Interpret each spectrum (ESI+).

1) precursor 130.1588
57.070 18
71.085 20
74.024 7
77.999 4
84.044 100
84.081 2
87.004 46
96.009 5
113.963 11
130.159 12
Ion formula C8H20N+; adduct and structure open. Much of the strong signal is not assigned to this ion. RT = 5.5 min

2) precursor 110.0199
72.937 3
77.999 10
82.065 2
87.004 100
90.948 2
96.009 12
Probably not a sample metabolite as such: magnesium adduct ion, MgC2H4N3O+. This scan alone may not settle the call. Estimated probability 0.90. RT = 5.6 min

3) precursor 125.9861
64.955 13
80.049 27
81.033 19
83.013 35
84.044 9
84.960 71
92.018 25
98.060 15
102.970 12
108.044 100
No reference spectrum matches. Formula: undetermined. RT = 5.7 min

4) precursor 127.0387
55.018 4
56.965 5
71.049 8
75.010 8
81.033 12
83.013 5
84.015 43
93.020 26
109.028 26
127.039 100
Ion formula C6H7O3+; adduct and structure open. RT = 5.8 min

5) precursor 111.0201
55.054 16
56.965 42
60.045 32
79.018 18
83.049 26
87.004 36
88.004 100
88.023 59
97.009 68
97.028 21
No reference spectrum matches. Formula: undetermined. RT = 5.8 min

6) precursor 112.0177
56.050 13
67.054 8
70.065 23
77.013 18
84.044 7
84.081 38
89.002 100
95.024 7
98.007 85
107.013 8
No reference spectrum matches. Formula: undetermined. RT = 5.9 min

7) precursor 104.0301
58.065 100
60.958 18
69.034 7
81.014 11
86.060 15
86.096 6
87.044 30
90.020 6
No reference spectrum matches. Formula: undetermined. RT = 5.9 min

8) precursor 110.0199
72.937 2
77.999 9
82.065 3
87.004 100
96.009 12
Probably not a sample metabolite as such: magnesium adduct ion, MgC2H4N3O+. This scan alone may not settle the call. Estimated probability 0.90. RT = 6.1 min

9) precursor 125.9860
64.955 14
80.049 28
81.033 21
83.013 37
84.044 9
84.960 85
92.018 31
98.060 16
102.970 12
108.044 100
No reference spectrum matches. Formula: undetermined. RT = 6.1 min

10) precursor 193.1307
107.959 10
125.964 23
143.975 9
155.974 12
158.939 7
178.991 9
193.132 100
Ion formula C9H18N2NaO+; adduct and structure open. This ion alone may not settle the call. RT = 6.1 min

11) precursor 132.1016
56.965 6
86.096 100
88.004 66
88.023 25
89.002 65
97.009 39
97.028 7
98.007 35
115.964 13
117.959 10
[M+H]+ of C6H13NO2; a weak lead is Leucine, CC(C)CC(N)C(=O)O or something close to it. Much of the strong signal is not assigned to this ion. RT = 6.2 min

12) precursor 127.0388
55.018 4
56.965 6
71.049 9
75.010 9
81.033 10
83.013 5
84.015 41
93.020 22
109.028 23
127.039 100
Ion formula C6H7O3+; adduct and structure open. RT = 6.3 min

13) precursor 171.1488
72.044 15 C3H6NO+ loss of C6H13N
74.024 5
83.085 3
84.044 70 C4H6NO+ loss of C5H13N
88.952 8
89.071 29 C3H9N2O+ loss of C6H10
130.008 3
130.050 100
148.019 4
171.149 42 C9H19N2O+ precursor
Ion formula probably C9H19N2O+. Estimated probability 0.81. RT = 6.5 min

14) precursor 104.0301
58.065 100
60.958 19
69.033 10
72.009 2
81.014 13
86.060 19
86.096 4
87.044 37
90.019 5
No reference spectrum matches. Formula: undetermined. RT = 6.5 min

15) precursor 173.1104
74.006 7 C2H4NS+ loss of C6H13N
83.085 22 C6H11+ loss of C2H6N2S
86.096 22 C5H12N+ loss of C3H5NS
91.032 22 C2H7N2S+ loss of C6H10
100.112 42 C6H14N+ loss of C2H3NS
122.019 17
132.003 9
149.940 6
150.014 37
173.111 100 C8H17N2S+ precursor
Ion C8H17N2S+, likely [M+H]+ of C8H16N2S; structure open. This scan alone may not settle the call. Estimated probability 0.90. RT = 6.6 min.
Candidates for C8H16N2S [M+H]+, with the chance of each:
- 39% 1-cyclohexyl-3-methylthiourea, CNC(=S)NC1CCCCC1
- 61% none of these

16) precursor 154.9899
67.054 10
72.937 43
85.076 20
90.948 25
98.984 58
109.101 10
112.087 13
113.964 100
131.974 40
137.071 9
Reads as inorganic or metal-containing ion. Estimated probability 0.80. RT = 6.7 min

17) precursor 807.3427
70.065 77 C4H8N+
72.081 51 C4H10N+
84.044 49 C4H6NO+
84.081 56 C5H10N+
86.096 100 C5H12N+
129.102 55 C6H13N2O+
136.076 45 C8H10NO+
166.086 49 C9H12NO2+
337.117 88 C19H17N2O4+
490.196 50 C27H28N3O6+
Ion C41H51N4O13+, likely [M+H]+ of C41H50N4O13; structure open. Class: Tetrapyrroles and derivatives. This scan alone may not settle the call. Estimated probability 0.84. RT = 6.7 min.
Candidates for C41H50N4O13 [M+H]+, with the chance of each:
- 44% C=CC1=C(C)C(Cc2[nH]c(C3c4[nH]c(Cc5[nH]c(C=O)c(C)c5CCOC5OC(CO)C(O)C(O)C5O)c(C)c4C(=O)C3C(=O)OC)c(CCC(=O)O)c2C)NC1=O
- 56% none of these

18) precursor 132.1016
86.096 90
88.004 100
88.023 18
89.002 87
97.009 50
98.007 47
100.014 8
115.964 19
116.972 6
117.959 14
Ion formula C6H14NO2+; adduct and structure open. Much of the strong signal is not assigned to this ion. RT = 6.7 min

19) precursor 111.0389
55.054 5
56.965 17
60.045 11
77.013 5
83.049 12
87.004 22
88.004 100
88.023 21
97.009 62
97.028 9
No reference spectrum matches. Formula: undetermined. Small ions: 60.045 C2H6NO+. RT = 6.7 min

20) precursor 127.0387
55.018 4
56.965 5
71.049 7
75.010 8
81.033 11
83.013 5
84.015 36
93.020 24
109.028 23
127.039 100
Ion formula C6H7O3+; adduct and structure open. RT = 6.8 min

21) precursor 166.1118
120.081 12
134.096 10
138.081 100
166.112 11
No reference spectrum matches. Formula: undetermined. Losses from the precursor: C2H4 to 138.081. Small ions: 134.096 C9H12N+, 120.081 C8H10N+. RT = 6.8 min

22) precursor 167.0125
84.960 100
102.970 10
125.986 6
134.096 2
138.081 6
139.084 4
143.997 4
Reads as inorganic or metal-containing ion. Estimated probability 0.80. RT = 6.8 min

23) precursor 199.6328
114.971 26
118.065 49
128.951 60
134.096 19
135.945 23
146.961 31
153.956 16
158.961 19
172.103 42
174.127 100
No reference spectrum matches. Formula: undetermined. RT = 6.9 min

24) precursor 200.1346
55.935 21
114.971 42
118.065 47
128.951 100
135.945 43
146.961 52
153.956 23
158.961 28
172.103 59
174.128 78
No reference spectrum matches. Formula: undetermined. Losses from the precursor: C2H4 to 172.103. RT = 6.9 min

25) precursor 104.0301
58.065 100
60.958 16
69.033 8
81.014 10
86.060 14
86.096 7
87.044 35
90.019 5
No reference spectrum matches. Formula: undetermined. RT = 6.9 min

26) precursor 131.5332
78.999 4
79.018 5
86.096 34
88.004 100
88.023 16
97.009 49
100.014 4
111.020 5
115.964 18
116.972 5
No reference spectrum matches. Formula: undetermined. RT = 6.9 min

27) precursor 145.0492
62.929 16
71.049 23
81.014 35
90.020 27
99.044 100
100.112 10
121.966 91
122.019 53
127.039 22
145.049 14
Ion formula C6H9O4+; adduct and structure open. Much of the strong signal is not assigned to this ion. RT = 7.0 min

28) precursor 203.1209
59.990 3
86.006 6 C3H4NS+ loss of C6H15NO
88.021 22 C3H6NS+ loss of C6H13NO
116.053 82 C5H10NS+ (*C(=S)N(CC)CC)
130.032 100 C5H8NOS+ (*C(=S)N1CCOCC1)
Likely N,N-diethylmorpholine-4-carbothioamide, CCN(CC)C(=S)N1CCOCC1 (C9H18N2OS, [M+H]+). Class: Oxazinanes. Estimated probability 0.72. RT = 7.0 min.
Candidates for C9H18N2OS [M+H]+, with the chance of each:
- 72% N,N-diethylmorpholine-4-carbothioamide, CCN(CC)C(=S)N1CCOCC1
- 28% none of these

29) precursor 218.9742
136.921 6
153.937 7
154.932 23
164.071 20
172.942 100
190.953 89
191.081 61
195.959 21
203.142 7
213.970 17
Reads as inorganic or metal-containing ion. Estimated probability 0.80. RT = 7.0 min

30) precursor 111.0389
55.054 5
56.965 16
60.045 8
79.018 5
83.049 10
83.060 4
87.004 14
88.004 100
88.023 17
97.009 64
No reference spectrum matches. Formula: undetermined. Small ions: 60.045 C2H6NO+. RT = 7.1 min

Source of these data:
Organism: Nicotiana benthamiana
Mass spectrometer: Q Exactive
Preparation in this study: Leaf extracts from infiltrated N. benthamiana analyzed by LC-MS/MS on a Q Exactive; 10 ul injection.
Material: leaf
Genotype: wild type, uninfiltrated
Treatment: no labeled substrate
Dataset: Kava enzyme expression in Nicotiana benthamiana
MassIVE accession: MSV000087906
